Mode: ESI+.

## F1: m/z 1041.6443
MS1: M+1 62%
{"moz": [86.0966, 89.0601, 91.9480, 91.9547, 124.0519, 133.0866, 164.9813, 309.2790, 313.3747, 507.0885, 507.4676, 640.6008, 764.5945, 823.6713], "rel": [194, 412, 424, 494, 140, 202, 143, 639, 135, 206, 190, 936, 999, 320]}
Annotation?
Small ions: 89.0601 C4H9O2+, 86.0966 C5H12N+. Formula: undetermined. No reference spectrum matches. Retention time: 16.1 min. Energy setting: 27.5.

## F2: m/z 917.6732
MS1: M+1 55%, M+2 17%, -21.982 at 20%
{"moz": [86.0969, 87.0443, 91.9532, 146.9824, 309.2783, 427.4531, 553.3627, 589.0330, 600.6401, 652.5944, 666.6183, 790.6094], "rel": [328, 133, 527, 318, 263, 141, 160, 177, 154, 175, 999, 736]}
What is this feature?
Small ions: 87.0443 C4H7O2+, 86.0969 C5H12N+. Formula: undetermined. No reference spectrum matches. Retention time: 15.7 min. Energy setting: 27.5.

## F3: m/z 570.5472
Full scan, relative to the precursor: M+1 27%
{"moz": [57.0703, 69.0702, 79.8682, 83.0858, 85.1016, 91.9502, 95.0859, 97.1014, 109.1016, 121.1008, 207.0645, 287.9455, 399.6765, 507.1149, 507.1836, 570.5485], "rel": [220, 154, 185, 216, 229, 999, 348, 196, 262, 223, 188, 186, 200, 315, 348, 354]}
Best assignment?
Small ions: 109.1016 C8H13+, 95.0859 C7H11+, 85.1016 C6H13+. Formula: undetermined. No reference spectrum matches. Retention time: 16.7 min. Energy setting: 27.5.

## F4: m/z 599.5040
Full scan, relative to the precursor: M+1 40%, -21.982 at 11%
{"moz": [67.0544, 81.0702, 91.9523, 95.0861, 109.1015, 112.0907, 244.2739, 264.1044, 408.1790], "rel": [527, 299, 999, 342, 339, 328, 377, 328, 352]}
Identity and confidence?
Main product ions: 109.1015 C8H13+, 95.0861 C7H11+, 81.0702 C6H9+, 67.0544 C5H7+. Best ion formula, uncertain: C39H67O4+. Much of the strong signal is not assigned to this ion. Retention time: 16.9 min. Energy setting: 27.5.

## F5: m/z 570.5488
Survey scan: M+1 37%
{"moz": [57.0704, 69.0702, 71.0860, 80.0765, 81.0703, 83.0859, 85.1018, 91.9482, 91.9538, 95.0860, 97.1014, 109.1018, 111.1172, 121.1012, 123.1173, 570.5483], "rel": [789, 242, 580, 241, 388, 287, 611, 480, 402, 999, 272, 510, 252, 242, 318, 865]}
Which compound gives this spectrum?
Small ions: 95.0860 C7H11+, 85.1018 C6H13+, 57.0704 C4H9+. Tentative formulas, best first: C35H72NO4+, score 0.36. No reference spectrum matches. Retention time: 15.8 min. Energy setting: 27.5.

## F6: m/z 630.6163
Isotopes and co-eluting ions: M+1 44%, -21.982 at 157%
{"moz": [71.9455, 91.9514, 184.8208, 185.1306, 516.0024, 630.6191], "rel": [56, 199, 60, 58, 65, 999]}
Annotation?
The ion is C40H81NNaO2+. Another ion of the same compound would help confirm this. Retention time: 17.7 min. Energy setting: 27.5.

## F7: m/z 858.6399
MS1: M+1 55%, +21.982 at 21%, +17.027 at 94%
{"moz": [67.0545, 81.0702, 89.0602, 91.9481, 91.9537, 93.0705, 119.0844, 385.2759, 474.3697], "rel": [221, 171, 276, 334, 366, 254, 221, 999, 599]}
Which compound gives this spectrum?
Best ion formula, uncertain: C51H89NO7P+. This scan alone may not settle the call. Retention time: 15.8 min. Energy setting: 27.5.

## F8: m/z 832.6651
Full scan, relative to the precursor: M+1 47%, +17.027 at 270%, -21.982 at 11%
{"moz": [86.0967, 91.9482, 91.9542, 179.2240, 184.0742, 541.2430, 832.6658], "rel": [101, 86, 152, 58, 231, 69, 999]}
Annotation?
Best ion formula, uncertain: C47H93NO8P+. What was isolated is the M+2 isotope of that ion. Retention time: 15.7 min. Energy setting: 27.5.

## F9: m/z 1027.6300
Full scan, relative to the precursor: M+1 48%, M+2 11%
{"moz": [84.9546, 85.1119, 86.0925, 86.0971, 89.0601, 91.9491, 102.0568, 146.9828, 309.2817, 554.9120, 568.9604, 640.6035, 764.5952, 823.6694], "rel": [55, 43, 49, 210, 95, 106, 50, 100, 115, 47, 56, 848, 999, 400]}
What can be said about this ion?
Small ions: 89.0601 C4H9O2+, 86.0971 C5H12N+. Formula: undetermined. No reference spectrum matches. Retention time: 16.0 min. Energy setting: 27.5.

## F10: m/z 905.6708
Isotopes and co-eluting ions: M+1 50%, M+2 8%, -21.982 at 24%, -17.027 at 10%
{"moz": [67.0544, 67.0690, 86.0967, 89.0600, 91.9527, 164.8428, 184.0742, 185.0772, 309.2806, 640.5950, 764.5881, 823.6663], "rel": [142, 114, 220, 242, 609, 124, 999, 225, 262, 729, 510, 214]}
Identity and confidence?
Small ions: 89.0600 C4H9O2+, 86.0967 C5H12N+, 67.0544 C5H7+. Formula: undetermined. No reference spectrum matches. Retention time: 15.9 min. Energy setting: 27.5.

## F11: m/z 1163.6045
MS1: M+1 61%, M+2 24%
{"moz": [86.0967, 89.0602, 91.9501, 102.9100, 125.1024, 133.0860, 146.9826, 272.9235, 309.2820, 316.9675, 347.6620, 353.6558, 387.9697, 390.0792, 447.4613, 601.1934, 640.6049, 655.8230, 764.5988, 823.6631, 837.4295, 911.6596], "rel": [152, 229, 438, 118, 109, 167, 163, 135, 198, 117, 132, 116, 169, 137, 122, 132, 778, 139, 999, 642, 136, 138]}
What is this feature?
Small ions: 89.0602 C4H9O2+, 86.0967 C5H12N+. Formula: undetermined. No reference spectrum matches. Retention time: 16.0 min. Energy setting: 27.5.

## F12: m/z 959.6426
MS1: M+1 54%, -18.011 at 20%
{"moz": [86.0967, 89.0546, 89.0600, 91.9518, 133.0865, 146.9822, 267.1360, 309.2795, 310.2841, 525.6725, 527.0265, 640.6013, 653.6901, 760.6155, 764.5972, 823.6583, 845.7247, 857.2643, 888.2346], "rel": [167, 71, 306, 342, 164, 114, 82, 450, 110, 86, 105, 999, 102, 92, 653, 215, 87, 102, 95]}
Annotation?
Small ions: 89.0600 C4H9O2+, 86.0967 C5H12N+. Formula: undetermined. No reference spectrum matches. Retention time: 15.9 min. Energy setting: 27.5.

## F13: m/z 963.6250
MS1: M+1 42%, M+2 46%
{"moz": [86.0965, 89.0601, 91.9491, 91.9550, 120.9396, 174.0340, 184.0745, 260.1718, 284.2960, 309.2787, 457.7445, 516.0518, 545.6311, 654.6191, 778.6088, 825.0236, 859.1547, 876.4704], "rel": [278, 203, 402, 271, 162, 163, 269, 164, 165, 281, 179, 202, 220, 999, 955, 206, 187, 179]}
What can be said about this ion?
Small ions: 89.0601 C4H9O2+, 86.0965 C5H12N+. Formula: undetermined. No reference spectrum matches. Retention time: 16.8 min. Energy setting: 27.5.

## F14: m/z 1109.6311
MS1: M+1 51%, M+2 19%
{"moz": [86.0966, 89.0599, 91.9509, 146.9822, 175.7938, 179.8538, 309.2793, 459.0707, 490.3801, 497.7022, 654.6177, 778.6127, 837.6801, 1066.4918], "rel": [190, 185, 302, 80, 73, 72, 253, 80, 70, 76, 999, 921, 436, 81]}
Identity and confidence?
Small ions: 89.0599 C4H9O2+, 86.0966 C5H12N+. Formula: undetermined. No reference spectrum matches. Retention time: 16.7 min. Energy setting: 27.5.

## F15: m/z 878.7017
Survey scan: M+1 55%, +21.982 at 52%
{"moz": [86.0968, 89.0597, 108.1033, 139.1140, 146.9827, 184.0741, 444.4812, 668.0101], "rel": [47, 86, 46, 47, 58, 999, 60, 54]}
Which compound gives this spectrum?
Main product ions: 184.0741 C5H15NO4P+, 86.0968 C5H12N+. C52H97NO7P+; most likely C52H96NO7P as [M+H]+. No structure assigned. Likely class: Glycerophospholipids. Retention time: 15.8 min. Energy setting: 27.5.

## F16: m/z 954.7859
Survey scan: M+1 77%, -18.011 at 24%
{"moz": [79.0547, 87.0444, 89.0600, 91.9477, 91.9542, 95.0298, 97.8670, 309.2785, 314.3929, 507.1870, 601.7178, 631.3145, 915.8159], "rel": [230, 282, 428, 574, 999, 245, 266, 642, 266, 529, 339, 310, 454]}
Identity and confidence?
Small ions: 89.0600 C4H9O2+, 87.0444 C4H7O2+, 79.0547 C6H7+. Formula: undetermined. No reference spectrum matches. Retention time: 16.7 min. Energy setting: 27.5.

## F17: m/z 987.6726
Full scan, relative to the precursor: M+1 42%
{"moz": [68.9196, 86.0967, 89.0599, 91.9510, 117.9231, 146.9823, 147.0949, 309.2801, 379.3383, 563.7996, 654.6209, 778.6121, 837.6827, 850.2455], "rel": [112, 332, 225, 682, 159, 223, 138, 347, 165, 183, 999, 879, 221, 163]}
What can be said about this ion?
Small ions: 89.0599 C4H9O2+, 86.0967 C5H12N+. Formula: undetermined. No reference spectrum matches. Retention time: 16.7 min. Energy setting: 27.5.

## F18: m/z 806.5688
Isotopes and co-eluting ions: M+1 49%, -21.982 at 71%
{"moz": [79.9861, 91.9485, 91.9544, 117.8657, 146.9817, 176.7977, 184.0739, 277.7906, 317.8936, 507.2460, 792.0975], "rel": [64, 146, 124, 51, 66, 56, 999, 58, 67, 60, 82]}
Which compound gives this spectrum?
Likely the lipid PC 38:6 (C46H80NO8P, [M+H]+). Retention time: 16.7 min. Energy setting: 27.5.

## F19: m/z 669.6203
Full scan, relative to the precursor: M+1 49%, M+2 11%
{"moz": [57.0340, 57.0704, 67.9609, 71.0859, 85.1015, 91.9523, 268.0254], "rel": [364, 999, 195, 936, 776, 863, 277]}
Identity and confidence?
Small ions: 85.1015 C6H13+, 71.0859 C5H11+, 57.0704 C4H9+. Formula: undetermined. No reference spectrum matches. Retention time: 15.6 min. Energy setting: 27.5.

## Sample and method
Organism: Mus musculus
MS platform: Thermo Q Exactive Orbitrap
Study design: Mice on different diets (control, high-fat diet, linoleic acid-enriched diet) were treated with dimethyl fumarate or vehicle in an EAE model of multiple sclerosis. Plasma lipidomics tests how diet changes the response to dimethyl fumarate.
Medium: control diet
Material: blood plasma
Treatment: vehicle
Sample: chromatography: Reversed phase; Thermo Acclaim C30 (150 x 2.1mm,3um); sample source: Plasma
Study: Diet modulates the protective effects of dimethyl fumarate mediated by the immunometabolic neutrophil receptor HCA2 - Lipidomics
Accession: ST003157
